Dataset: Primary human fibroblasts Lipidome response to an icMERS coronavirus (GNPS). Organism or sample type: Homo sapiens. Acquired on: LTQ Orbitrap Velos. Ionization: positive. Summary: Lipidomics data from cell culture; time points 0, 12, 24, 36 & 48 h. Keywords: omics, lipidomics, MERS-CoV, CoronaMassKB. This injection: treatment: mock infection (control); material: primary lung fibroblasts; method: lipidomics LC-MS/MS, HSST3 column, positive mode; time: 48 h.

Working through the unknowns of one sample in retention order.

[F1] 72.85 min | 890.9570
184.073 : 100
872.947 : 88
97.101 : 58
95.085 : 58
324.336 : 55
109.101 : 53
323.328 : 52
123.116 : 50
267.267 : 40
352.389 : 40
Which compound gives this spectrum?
Mass differences fit H2O to 872.947. Fragments with one fitting formula: 123.116 C9H15+, 109.101 C8H13+, 97.101 C7H13+, 95.085 C7H11+.

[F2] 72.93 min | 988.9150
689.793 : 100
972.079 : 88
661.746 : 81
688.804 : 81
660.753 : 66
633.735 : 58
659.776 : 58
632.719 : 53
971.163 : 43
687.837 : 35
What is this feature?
Best ion formula, uncertain: C63H120NO6+. What was isolated is the M+2 isotope of that ion.

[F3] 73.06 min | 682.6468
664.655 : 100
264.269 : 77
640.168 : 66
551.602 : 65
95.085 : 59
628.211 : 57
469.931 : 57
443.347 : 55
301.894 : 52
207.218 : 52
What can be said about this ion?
Best ion formula, uncertain: C46H84NO2+. This scan alone may not settle the call.

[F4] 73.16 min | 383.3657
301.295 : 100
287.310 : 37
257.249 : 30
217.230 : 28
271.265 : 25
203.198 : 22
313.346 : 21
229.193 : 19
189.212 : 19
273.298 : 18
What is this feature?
The ion is C28H47+. This scan alone may not settle the call. Much of the strong signal is not assigned to this ion.

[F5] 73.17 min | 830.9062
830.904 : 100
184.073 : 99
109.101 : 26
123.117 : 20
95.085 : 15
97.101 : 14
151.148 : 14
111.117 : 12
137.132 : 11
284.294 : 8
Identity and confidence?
Fragments with one fitting formula: 151.148 C11H19+, 137.132 C10H17+, 123.117 C9H15+, 111.117 C8H15+, 109.101 C8H13+, 97.101 C7H13+, 95.085 C7H11+.

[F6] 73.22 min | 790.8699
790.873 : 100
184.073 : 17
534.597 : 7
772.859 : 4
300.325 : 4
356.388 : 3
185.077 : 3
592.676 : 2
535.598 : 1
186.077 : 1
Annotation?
Mass differences fit H2O to 772.859.

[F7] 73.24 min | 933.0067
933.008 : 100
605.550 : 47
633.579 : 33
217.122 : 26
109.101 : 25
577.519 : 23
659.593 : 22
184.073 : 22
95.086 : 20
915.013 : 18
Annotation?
Fragments with one fitting formula: 109.101 C8H13+, 95.086 C7H11+.

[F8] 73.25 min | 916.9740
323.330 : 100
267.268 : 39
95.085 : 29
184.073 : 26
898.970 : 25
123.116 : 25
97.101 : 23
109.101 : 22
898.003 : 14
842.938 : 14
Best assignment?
Fragments with one fitting formula: 123.116 C9H15+, 109.101 C8H13+, 97.101 C7H13+, 95.085 C7H11+.

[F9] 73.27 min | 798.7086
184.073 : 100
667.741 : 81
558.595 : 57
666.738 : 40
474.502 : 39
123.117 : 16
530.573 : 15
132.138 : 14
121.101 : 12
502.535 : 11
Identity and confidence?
Fragments with one fitting formula: 132.138 C7H18NO+, 123.117 C9H15+, 121.101 C9H13+.

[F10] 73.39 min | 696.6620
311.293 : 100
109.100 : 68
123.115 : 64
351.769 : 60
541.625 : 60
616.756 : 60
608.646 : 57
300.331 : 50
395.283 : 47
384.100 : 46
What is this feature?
[M+NH4]+ of C47H82O2; a weak lead is SE 29:1/18:1, CCCCCCCCC=CCCCCCCCC(=O)OC1CCC2(C)C(=CCC3C2CCC2(C)C(C(C)CCC(CC)C(C)C)CCC32)C1 or something close to it.

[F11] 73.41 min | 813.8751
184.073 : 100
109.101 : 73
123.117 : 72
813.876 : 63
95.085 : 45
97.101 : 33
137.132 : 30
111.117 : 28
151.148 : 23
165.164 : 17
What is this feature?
Fragments with one fitting formula: 165.164 C12H21+, 151.148 C11H19+, 137.132 C10H17+, 123.117 C9H15+, 111.117 C8H15+, 109.101 C8H13+, 97.101 C7H13+, 95.085 C7H11+.

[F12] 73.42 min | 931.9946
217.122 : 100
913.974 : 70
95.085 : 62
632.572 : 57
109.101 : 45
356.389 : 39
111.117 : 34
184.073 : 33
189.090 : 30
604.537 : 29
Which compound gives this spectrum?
Fragments with one fitting formula: 111.117 C8H15+, 109.101 C8H13+, 95.085 C7H11+.

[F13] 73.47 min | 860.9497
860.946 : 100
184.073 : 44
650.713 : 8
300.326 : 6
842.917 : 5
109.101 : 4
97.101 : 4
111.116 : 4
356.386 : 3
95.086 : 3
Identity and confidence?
Fragments with one fitting formula: 111.116 C8H15+, 109.101 C8H13+, 97.101 C7H13+, 95.086 C7H11+.

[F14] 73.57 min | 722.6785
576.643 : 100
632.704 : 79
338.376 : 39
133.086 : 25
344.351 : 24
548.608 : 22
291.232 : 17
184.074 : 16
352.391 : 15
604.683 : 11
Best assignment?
Best ion formula, uncertain: C49H88NO2+. This scan alone may not settle the call. Confidence 0.81.
Peak formulas, by exact mass: 291.232: C19H31O2+; 338.376: C23H48N+; 344.351: C21H46NO2+; 548.608: C38H78N+; 576.643: C40H82N+

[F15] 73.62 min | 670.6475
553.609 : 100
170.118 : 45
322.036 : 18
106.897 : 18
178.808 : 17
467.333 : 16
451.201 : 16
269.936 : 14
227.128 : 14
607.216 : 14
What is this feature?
Best ion formula, uncertain: C45H84NO2+.

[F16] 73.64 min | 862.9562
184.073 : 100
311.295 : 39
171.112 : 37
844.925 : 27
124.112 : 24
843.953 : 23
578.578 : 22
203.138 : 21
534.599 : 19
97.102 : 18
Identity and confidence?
Fragments with one fitting formula: 124.112 C8H14N+, 97.102 C7H13+.

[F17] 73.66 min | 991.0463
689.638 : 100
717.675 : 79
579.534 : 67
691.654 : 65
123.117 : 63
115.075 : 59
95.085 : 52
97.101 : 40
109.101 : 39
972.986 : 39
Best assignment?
Fragments with one fitting formula: 123.117 C9H15+, 109.101 C8H13+, 97.101 C7H13+, 95.085 C7H11+.

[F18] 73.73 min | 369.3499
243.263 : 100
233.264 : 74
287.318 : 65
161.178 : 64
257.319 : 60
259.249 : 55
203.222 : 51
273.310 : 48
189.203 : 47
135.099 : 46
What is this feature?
The ion is C27H45+. This scan alone may not settle the call. Much of the strong signal is not assigned to this ion.

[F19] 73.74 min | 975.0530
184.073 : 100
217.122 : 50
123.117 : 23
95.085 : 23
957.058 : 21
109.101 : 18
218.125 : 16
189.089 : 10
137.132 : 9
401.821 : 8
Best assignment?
Fragments with one fitting formula: 137.132 C10H17+, 123.117 C9H15+, 109.101 C8H13+, 95.085 C7H11+.

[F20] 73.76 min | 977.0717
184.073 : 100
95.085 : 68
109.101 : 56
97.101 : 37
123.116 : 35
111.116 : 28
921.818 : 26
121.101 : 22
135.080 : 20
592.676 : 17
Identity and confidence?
Fragments with one fitting formula: 123.116 C9H15+, 121.101 C9H13+, 111.116 C8H15+, 109.101 C8H13+, 97.101 C7H13+, 95.085 C7H11+.

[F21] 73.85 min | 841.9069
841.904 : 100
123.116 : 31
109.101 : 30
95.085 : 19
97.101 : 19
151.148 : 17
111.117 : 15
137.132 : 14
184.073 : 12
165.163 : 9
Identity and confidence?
Fragments with one fitting formula: 165.163 C12H21+, 151.148 C11H19+, 137.132 C10H17+, 123.116 C9H15+, 111.117 C8H15+, 109.101 C8H13+, 97.101 C7H13+, 95.085 C7H11+.

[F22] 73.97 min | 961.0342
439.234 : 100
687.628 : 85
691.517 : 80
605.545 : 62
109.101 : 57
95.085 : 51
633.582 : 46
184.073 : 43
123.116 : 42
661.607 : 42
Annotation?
Fragments with one fitting formula: 123.116 C9H15+, 109.101 C8H13+, 95.085 C7H11+.

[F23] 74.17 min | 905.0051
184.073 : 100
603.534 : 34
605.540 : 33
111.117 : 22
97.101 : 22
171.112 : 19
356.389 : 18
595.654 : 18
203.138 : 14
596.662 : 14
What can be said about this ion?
Fragments with one fitting formula: 111.117 C8H15+, 97.101 C7H13+.

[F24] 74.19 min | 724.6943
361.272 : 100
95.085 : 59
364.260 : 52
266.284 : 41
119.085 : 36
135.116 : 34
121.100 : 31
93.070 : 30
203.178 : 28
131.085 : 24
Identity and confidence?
Best ion formula, uncertain: C49H90NO2+.

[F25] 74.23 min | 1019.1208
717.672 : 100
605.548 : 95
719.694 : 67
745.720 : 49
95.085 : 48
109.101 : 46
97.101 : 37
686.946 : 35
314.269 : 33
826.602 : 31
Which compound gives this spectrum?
Fragments with one fitting formula: 109.101 C8H13+, 97.101 C7H13+, 95.085 C7H11+.

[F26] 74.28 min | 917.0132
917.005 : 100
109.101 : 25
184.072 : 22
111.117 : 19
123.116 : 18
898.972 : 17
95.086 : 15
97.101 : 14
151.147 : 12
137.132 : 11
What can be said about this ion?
Fragments with one fitting formula: 151.147 C11H19+, 137.132 C10H17+, 123.116 C9H15+, 111.117 C8H15+, 109.101 C8H13+, 97.101 C7H13+, 95.086 C7H11+.

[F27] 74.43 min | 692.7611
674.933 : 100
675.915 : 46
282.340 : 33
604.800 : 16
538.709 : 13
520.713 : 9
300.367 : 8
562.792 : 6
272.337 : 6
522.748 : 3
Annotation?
Likely inorganic or metal-containing ion. This scan alone may not settle the call. Confidence 0.68.

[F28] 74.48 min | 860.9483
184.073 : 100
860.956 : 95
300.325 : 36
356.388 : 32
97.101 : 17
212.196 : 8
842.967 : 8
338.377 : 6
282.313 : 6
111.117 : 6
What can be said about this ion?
Fragments with one fitting formula: 111.117 C8H15+, 97.101 C7H13+.

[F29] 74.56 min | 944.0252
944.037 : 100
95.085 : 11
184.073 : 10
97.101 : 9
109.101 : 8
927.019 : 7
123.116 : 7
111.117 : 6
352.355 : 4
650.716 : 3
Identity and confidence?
Fragments with one fitting formula: 123.116 C9H15+, 111.117 C8H15+, 109.101 C8H13+, 97.101 C7H13+, 95.085 C7H11+.

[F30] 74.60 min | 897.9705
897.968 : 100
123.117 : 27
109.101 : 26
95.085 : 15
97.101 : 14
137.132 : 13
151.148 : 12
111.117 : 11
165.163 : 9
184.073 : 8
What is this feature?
Fragments with one fitting formula: 165.163 C12H21+, 151.148 C11H19+, 137.132 C10H17+, 123.117 C9H15+, 111.117 C8H15+, 109.101 C8H13+, 97.101 C7H13+, 95.085 C7H11+.
